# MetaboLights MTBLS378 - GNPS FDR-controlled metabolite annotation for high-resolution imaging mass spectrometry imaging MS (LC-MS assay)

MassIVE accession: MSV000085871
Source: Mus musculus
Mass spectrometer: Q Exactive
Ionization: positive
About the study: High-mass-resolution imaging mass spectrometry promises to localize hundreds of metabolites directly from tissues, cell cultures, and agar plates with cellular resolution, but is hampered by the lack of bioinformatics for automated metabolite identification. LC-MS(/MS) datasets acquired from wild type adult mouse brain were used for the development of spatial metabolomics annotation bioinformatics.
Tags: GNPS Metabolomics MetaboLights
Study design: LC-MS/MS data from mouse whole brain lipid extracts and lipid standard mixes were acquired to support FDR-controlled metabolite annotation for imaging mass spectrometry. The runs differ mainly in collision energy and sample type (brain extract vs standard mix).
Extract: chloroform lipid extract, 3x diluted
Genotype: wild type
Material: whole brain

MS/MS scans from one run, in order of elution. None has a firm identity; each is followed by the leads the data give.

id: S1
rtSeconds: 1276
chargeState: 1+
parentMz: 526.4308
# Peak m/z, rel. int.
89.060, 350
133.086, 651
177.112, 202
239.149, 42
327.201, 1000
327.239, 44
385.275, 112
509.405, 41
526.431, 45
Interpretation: C27H60NO8+; most likely C27H56O8 as [M+NH4]+. No structure assigned. Estimated probability 0.89.
Peak assignments: m/z 526.431 C27H60NO8+ precursor; m/z 509.405 C27H57O8+ (NH3 lost); m/z 327.201 C14H31O8+ (C13H29N lost); m/z 239.149 C10H23O6+

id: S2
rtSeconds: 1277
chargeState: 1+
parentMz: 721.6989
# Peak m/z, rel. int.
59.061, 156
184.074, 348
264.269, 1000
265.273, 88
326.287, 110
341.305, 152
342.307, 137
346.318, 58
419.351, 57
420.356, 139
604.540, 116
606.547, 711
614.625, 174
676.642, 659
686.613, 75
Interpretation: Formula candidates: C49H89N2O+ (40% of fragment height). Neutral losses: C2H7N to 676.642.

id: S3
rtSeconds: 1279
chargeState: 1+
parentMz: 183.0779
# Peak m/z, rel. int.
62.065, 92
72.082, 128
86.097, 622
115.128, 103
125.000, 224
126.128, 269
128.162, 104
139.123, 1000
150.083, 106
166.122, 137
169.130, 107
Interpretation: Unknown.

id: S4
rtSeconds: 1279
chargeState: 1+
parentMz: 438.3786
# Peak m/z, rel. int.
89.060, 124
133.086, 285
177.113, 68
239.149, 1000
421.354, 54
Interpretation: C23H52NO6+; most likely C23H48O6 as [M+NH4]+. No structure assigned. Estimated probability 0.90.
Peak assignments: m/z 239.149 C10H23O6+ (C13H29N lost)
Candidates for C23H48O6 [M+NH4]+, with the chance of each: 15% 2-[2-[2-[2-(2-tridecoxyethoxy)ethoxy]ethoxy]ethoxy]ethanol, CCCCCCCCCCCCCOCCOCCOCCOCCOCCO; 5% CCCCCCCCCCCC(C)OCCOCCOCCOCCOCCO (in silico); 80% not listed

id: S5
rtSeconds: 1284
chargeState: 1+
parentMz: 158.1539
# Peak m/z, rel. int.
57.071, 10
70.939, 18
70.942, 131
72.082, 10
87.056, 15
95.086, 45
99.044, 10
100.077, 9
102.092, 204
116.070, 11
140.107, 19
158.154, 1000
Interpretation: C9H20NO+; most likely C9H19NO as [M+H]+. No structure assigned. A better scan would help confirm this. Estimated probability 0.78.
Peak assignments: m/z 158.154 C9H20NO+ precursor; m/z 102.092 C5H12NO+ (C4H8 lost); m/z 100.077 C5H10NO+ (C4H10 lost); m/z 95.086 C7H11+ (C2H9NO lost)
Candidates for C9H19NO [M+H]+, with the chance of each: 8% N-tert-butyl-2,2-dimethylpropanamide, CC(C)(C)NC(=O)C(C)(C)C; 5% N,N-dibutylformamide, CCCCN(C=O)CCCC; 87% not listed

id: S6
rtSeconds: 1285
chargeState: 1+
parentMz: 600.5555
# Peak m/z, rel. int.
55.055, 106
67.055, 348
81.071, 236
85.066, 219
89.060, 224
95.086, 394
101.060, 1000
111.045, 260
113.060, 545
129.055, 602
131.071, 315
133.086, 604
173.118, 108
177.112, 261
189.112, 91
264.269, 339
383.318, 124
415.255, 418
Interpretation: Tentative composition C36H74NO5+. Estimated probability 0.74.
Peak assignments: m/z 264.269 C18H34N+; m/z 189.112 C9H17O4+; m/z 173.118 C9H17O3+; m/z 131.071 C6H11O3+; m/z 129.055 C6H9O3+; m/z 113.060 C6H9O2+; m/z 111.045 C6H7O2+; m/z 101.060 C5H9O2+; m/z 95.086 C7H11+; m/z 85.066 C5H9O+; m/z 81.071 C6H9+; m/z 67.055 C5H7+; m/z 55.055 C4H7+

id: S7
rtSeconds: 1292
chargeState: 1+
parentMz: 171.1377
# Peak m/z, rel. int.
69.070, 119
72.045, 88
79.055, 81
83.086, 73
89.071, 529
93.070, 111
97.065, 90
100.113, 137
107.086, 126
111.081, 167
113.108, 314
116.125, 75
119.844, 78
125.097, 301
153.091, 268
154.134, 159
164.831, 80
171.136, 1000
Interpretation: Neutral losses: C2H6O to 125.097. Fragments with one fitting formula: 125.097 C8H13O+, 113.108 C6H13N2+, 111.081 C7H11O+, 97.065 C6H9O+, 69.070 C5H9+.

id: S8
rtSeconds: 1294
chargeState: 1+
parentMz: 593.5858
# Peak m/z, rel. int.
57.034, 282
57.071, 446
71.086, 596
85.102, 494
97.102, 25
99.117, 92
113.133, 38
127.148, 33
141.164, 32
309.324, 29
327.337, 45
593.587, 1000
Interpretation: Tentative composition C39H77O3+.
Peak assignments: m/z 593.587 C39H77O3+ precursor; m/z 141.164 C10H21+; m/z 127.148 C9H19+; m/z 113.133 C8H17+; m/z 99.117 C7H15+; m/z 97.102 C7H13+; m/z 85.102 C6H13+; m/z 71.086 C5H11+; m/z 57.071 C4H9+; m/z 57.034 C3H5O+

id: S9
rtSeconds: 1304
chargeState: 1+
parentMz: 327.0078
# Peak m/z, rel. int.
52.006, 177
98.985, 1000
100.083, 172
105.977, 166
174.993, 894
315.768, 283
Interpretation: Tentatively Tris(1-chloro-2-propyl)phosphate, CC(CCl)OP(=O)(OC(C)CCl)OC(C)CCl (C9H18Cl3O4P, [M+H]+).

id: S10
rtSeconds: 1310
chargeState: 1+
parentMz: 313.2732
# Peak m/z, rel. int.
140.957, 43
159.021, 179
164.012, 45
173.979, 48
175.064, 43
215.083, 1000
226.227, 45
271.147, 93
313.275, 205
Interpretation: Tentative composition C19H37O3+. Possibly formed in the source. Some main peaks are unassigned, so the spectrum may be mixed.

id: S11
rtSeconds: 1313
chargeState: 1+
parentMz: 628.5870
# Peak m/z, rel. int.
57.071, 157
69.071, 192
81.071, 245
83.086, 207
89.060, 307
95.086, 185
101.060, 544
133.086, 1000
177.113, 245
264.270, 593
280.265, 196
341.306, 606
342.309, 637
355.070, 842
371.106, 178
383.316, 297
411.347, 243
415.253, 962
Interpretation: C38H78NO5+; most likely C38H74O5 as [M+NH4]+. No structure assigned.

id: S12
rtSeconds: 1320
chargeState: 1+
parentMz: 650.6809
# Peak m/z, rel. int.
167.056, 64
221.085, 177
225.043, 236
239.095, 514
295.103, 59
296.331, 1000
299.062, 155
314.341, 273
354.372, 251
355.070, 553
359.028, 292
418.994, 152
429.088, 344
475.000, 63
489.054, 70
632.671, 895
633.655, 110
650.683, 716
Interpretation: Neutral losses: NH3 to 633.655, H2O to 632.671.

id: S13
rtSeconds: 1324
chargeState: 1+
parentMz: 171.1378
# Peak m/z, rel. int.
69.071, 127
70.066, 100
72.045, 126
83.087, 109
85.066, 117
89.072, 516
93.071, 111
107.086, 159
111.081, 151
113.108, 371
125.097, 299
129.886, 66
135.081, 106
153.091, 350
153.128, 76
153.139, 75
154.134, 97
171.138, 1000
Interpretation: Neutral losses: H2O to 153.128, C2H6O to 125.097. Fragments with one fitting formula: 154.134 C8H16N3+, 153.128 C10H17O+, 125.097 C8H13O+, 111.081 C7H11O+, 69.071 C5H9+.

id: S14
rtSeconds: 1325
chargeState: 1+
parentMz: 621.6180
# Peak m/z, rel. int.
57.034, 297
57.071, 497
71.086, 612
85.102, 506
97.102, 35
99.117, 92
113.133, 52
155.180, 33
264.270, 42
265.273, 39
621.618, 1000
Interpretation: Tentative composition C41H81O3+.
Peak assignments: m/z 621.618 C41H81O3+ precursor; m/z 155.180 C11H23+; m/z 113.133 C8H17+; m/z 99.117 C7H15+; m/z 97.102 C7H13+; m/z 85.102 C6H13+; m/z 71.086 C5H11+; m/z 57.071 C4H9+; m/z 57.034 C3H5O+

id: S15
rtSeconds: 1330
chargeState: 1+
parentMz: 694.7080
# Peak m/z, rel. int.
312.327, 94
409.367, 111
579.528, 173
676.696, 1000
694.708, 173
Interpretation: Formula candidates: C45H92NO3+ (45% of fragment height). Top candidate: [M+H]+ of C45H91NO3. Under C45H92NO3+: peaks explained: 676.696 C45H90NO2+, 312.327 C20H42NO+. Neutral losses: H2O to 676.696.

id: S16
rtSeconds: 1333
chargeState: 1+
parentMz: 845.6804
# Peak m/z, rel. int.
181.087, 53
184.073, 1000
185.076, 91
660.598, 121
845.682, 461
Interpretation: Tentative composition C48H95NO8P+. The selected precursor is its M+1 isotope peak. Estimated probability 0.71.

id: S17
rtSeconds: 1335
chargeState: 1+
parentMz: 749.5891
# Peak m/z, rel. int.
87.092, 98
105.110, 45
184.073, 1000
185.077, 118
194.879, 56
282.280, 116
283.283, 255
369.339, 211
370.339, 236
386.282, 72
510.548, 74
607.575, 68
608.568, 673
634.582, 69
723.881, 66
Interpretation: Tentative composition C41H83NO8P+. The selected precursor is its M+1 isotope peak. Estimated probability 0.63.

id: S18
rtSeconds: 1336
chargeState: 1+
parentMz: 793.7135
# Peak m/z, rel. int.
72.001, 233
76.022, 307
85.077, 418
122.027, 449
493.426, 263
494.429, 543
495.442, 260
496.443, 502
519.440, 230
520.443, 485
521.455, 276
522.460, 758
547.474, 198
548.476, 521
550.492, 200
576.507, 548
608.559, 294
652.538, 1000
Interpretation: Fragments with one fitting formula: 85.077 C4H9N2+.

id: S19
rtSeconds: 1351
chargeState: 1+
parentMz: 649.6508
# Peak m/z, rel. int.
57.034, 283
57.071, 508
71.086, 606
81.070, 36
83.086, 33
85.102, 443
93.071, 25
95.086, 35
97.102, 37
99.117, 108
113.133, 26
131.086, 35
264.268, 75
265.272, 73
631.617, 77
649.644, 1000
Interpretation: Fragments with one fitting formula: 131.086 C10H11+, 99.117 C7H15+, 97.102 C7H13+, 95.086 C7H11+, 85.102 C6H13+, 83.086 C6H11+, 81.070 C6H9+.

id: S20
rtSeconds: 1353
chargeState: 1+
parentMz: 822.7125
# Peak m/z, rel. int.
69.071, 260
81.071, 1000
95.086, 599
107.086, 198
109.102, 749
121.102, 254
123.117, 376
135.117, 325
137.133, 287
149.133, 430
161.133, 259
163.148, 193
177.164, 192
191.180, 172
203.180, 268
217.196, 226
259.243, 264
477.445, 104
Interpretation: Fragments with one fitting formula: 163.148 C12H19+, 161.133 C12H17+, 149.133 C11H17+, 137.133 C10H17+, 135.117 C10H15+, 123.117 C9H15+, 121.102 C9H13+, 109.102 C8H13+, 107.086 C8H11+, 95.086 C7H11+, 81.071 C6H9+.

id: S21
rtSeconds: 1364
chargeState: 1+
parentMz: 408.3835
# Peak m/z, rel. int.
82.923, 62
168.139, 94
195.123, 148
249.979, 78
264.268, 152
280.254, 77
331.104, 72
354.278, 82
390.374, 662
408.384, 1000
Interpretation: Composition C26H50NO2+; not identified further. A better scan would help confirm this. Estimated probability 0.97.
Peak assignments: m/z 408.384 C26H50NO2+ precursor; m/z 390.374 C26H48NO+ (H2O lost); m/z 264.268 C18H34N+ (C8H16O2 lost); m/z 168.139 C10H18NO+

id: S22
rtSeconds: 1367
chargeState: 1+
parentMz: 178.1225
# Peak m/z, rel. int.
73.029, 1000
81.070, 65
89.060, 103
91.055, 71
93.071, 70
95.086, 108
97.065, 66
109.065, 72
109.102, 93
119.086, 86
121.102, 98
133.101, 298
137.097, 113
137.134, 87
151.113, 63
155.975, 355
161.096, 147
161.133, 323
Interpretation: Tentative composition C11H16NO+. The call may need more than this one scan. Some main peaks are unassigned, so the spectrum may be mixed.

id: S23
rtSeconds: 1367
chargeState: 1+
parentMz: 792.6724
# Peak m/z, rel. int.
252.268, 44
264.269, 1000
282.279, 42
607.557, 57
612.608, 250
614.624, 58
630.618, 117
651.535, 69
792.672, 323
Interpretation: Probably HexCer 42:2;O2, C48H91NO8, as [M+H-H2O]+. Estimated probability 0.80.
Peak assignments: m/z 792.672 C48H90NO7+ precursor; m/z 630.618 C42H80NO2+ (C6H10O5 lost); m/z 614.624 C42H80NO+ (C6H10O6 lost); m/z 612.608 C42H78NO+ (C6H12O6 lost); m/z 282.279 C18H36NO+; m/z 264.269 C18H34N+; m/z 252.268 C17H34N+

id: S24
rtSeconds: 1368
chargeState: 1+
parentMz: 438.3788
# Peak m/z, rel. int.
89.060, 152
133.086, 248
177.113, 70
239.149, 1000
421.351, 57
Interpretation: C23H52NO6+; most likely C23H48O6 as [M+NH4]+. No structure assigned. Class: Organooxygen compounds. Estimated probability 0.90.
Peak assignments: m/z 421.351 C23H49O6+ (NH3 lost); m/z 239.149 C10H23O6+ (C13H29N lost)
Candidates for C23H48O6 [M+NH4]+, with the chance of each: 15% 2-[2-[2-[2-(2-tridecoxyethoxy)ethoxy]ethoxy]ethoxy]ethanol, CCCCCCCCCCCCCOCCOCCOCCOCCOCCO; 5% CCCCCCCCCCCC(C)OCCOCCOCCOCCOCCO (in silico); 80% not listed

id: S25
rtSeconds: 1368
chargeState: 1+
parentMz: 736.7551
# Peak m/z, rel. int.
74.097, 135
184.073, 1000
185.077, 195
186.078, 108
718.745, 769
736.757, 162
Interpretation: Neutral losses: H2O to 718.745. Fragments with one fitting formula: 74.097 C4H12N+.
